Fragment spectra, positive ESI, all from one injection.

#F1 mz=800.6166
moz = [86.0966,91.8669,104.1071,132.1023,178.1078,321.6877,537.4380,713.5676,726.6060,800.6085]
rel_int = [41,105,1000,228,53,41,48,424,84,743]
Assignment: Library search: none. No formula scored well. By mass alone: 132.1023 C6H14NO2+, 104.1071 C5H14NO+. Retention time: 11.5 min.

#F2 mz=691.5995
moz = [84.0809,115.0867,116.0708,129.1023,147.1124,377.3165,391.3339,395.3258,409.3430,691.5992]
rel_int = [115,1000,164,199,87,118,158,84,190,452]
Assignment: [M+H]+ of C42H78N2O5; a weak lead is CCCCCCCCC=CCCCCCCCC(=O)OC(C=CCCCCCCCCC)CCCCCCC(=O)NC(CCCN)C(=O)O or something close to it. Estimated probability 0.52. Retention time: 13.7 min.
Chance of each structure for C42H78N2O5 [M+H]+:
- CCCCCCCCC=CCCCCCCCC(=O)OC(C=CCCCCCCCCC)CCCCCCC(=O)NC(CCCN)C(=O)O: 0.39
- CCCCCCCCC=CC(CCCCCCC(=O)NC(CCCN)C(=O)O)OC(=O)CCCCCCCC=CCCCCCCCCC: 0.05
- not listed: 0.56
Annotated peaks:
- 691.5992 precursor
- 409.3430 C24H45N2O3+
- 395.3258 C23H43N2O3+
- 391.3339 C24H43N2O2+
- 377.3165 C23H41N2O2+
- 147.1124 C6H15N2O2+
- 129.1023 C6H13N2O+
- 116.0708 C5H10NO2+
- 115.0867 C5H11N2O+
- 84.0809 C5H10N+

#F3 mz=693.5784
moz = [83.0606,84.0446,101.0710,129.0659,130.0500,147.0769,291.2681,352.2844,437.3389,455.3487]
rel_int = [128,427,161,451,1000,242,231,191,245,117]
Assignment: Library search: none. No formula scored well. By mass alone: 147.0769 C5H11N2O3+, 130.0500 C5H8NO3+, 129.0659 C5H9N2O2+, 101.0710 C4H9N2O+, 84.0446 C4H6NO+, 83.0606 C4H7N2+. Retention time: 11.9 min.

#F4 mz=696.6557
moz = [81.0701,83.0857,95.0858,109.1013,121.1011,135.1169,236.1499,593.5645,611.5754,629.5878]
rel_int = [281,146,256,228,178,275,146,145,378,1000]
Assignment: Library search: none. No formula scored well. By mass alone: 135.1169 C10H15+, 121.1011 C9H13+, 109.1013 C8H13+, 95.0858 C7H11+, 83.0857 C6H11+, 81.0701 C6H9+. Retention time: 12.9 min.

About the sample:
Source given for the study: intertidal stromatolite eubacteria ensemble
Instrument: Q Exactive
Preparation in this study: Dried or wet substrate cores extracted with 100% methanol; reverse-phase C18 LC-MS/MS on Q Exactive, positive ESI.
Sample: material: stromatolite substrate core; extract: methanol (100%); method: C18 reverse phase, positive ESI, Q Exactive; time: day 1; setting: Middle of pool; core depth: bottom
Data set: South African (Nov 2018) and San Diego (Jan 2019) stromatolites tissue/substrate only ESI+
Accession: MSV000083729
